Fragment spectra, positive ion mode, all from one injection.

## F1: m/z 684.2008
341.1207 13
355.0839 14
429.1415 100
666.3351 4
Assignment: Likely siloxane background ion. This scan alone may not settle the call. Retention time: 2.6 min.

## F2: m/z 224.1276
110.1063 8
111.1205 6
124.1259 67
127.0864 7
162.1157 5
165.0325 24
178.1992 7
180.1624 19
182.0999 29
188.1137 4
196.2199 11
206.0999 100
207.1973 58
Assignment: Ion formula C12H18NO3+; adduct and structure open. This scan alone may not settle the call. Much of the strong signal is not assigned to this ion. Retention time: 2.6 min.

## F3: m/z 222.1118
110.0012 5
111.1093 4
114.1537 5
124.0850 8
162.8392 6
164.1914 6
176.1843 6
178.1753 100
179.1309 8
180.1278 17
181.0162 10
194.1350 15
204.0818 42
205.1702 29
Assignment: Ion formula C12H16NO3+; adduct and structure open. This scan alone may not settle the call. Much of the strong signal is not assigned to this ion. Retention time: 2.7 min.

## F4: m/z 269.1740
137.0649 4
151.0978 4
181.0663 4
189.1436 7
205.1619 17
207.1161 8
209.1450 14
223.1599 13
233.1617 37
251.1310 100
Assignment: Ion formula C15H25O4+; adduct and structure open. This scan alone may not settle the call. Much of the strong signal is not assigned to this ion. Retention time: 2.7 min.

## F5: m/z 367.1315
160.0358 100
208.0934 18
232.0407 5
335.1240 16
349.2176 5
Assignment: Tentatively COC(=O)C(NC(=O)Cc1ccccc1)C1NC(C(=O)O)C(C)(C)S1 (C17H22N2O5S, [M+H]+). This scan alone may not settle the call. Retention time: 2.8 min.
Ranked candidates for C17H22N2O5S [M+H]+: COC(=O)C(NC(=O)Cc1ccccc1)C1NC(C(=O)O)C(C)(C)S1 (0.67); not listed (0.33)

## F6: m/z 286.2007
100.0754 6 "C5H10NO+"
112.0755 5 "C6H10NO+"
123.1167 14 "C9H15+"
137.0598 6 "C8H9O2+"
138.0632 5
140.1431 5 "C9H18N+"
151.0753 6 "C9H11O2+"
151.1476 4 "C11H19+"
152.0782 9
152.1513 11
165.0915 5
166.0942 8
168.1380 100 "C10H18NO+"
170.0892 4
174.1486 17 "C9H20NO2+"
176.1513 7
183.0650 5
184.0680 7
197.0803 6
198.0833 9
204.1462 5
212.1726 8
222.1571 10
227.1546 5
239.1635 8 "C14H23O3+ loss of CH5NO"
240.1673 58
250.1513 7
268.1624 29
Assignment: Ion formula probably C15H28NO4+. This scan alone may not settle the call. Retention time: 2.8 min.

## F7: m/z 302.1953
99.0438 1 "C5H7O2+"
102.0913 36 "C5H12NO+"
123.1166 12 "C9H15+"
128.1067 1 "C7H14NO+"
162.0758 2 "C6H12NO4+"
184.1693 2 "C11H22NO+"
202.1071 6 "C9H16NO4+"
302.1956 100 "C15H28NO5+ precursor"
Assignment: [M+H]+ of C15H27NO5; a weak lead is CC1(C)CC(OC(=O)CCC(=O)O)CC(C)(C)N1CCO or something close to it. Retention time: 2.9 min.
Ranked candidates for C15H27NO5 [M+H]+: CC1(C)CC(O)CC(C)(C)N1CCOC(=O)CCC(=O)O (0.30); CC1(C)CC(OC(=O)CCC(=O)O)CC(C)(C)N1CCO (0.30); not listed (0.40)

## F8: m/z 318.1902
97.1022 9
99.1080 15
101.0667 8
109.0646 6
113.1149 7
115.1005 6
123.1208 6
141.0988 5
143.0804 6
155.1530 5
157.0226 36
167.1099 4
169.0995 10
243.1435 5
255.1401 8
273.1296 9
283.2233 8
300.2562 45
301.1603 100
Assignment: Ion formula C15H28NO6+; adduct and structure open. This scan alone may not settle the call. Retention time: 3.0 min.

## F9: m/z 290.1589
101.0593 8 "C5H9O2+"
104.9924 9
106.9020 6
109.0646 7 "C7H9O+"
111.0436 8 "C6H7O2+"
127.0749 24 "C7H11O2+"
139.1117 10 "C9H15O+"
143.0320 4
158.0427 6
167.1065 15 "C10H15O2+"
169.0857 100 "C9H13O3+"
171.1006 6 "C9H15O3+"
172.9953 4
185.1170 12 "C10H17O3+"
201.1126 13 "C10H17O4+ loss of C3H7NO2"
209.1156 4
227.1267 29 "C12H19O4+ loss of CH5NO2"
230.0998 14
237.1115 7 "C13H17O4+ loss of 2 H2O + NH3"
254.1114 22
257.1118 22
258.1149 12
272.1213 33
273.1292 8
Assignment: Ion formula probably C13H24NO6+. Retention time: 3.2 min.

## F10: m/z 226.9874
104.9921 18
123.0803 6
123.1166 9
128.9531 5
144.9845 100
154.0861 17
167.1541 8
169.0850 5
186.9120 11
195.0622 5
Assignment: Likely salt cluster ion: C4H7O5Na4+. Retention time: 3.3 min.

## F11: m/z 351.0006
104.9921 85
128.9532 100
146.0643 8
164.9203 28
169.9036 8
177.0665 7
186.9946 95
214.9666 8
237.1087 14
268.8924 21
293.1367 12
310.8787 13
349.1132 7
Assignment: Likely salt cluster ion: C8H12O8Na5+. Retention time: 3.4 min.

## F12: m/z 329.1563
98.9840 3
123.0415 15 "C5H8NaO2+"
125.0208 3 "C4H6NaO3+"
128.9533 11
137.0571 22 "C6H10NaO2+"
138.0652 4
140.1439 3
164.9205 7
165.0523 3 "C7H10NaO3+"
181.0834 12 "C8H14NaO3+"
183.0623 24 "C7H12NaO4+"
186.9118 6
195.0992 7 "C9H16NaO3+"
197.0779 37 "C8H14NaO4+"
226.8848 7
237.1099 2 "C11H18NaO4+ loss of C3H8O3"
239.0863 2
255.1195 44 "C11H20NaO5+ loss of C3H6O2"
329.1564 100 "C14H26NaO7+ precursor"
Assignment: Ion formula probably C14H26NaO7+. This scan alone may not settle the call. Retention time: 3.4 min.

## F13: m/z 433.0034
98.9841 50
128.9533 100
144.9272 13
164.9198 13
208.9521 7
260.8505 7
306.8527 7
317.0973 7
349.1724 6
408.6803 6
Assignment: Likely inorganic or metal-containing ion. Retention time: 3.4 min.

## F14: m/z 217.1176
111.0434 21 "C6H7O2+"
130.0362 10
138.0917 10 "C8H12NO+ loss of CH5NO3"
145.1018 10
147.0795 43
155.0698 100 "C8H11O3+ loss of CH6N2O"
172.0963 21 "C8H14NO3+ loss of CH3NO"
173.0805 57 "C8H13O4+ loss of CH4N2"
173.9545 9
175.1105 15
186.2219 8
189.0912 36
198.9727 25
199.1093 22
Assignment: Ion formula probably C9H17N2O4+. Retention time: 3.6 min.

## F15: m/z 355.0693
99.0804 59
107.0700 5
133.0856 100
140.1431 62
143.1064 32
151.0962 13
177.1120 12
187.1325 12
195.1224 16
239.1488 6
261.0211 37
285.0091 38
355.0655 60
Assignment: Likely siloxane background ion. This scan alone may not settle the call. Retention time: 3.8 min.

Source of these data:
Organism: Homo sapiens
Instrument: LTQ Orbitrap Velos
Preparation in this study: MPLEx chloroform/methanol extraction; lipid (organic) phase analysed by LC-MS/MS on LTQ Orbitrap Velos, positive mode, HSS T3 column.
This injection: extract: MPLEx chloroform/methanol, organic phase; method: lipidomics, positive mode, LTQ Orbitrap Velos, HSS T3 column; material: primary human airway epithelial cells; time: 48 h; treatment: mock infection
Title: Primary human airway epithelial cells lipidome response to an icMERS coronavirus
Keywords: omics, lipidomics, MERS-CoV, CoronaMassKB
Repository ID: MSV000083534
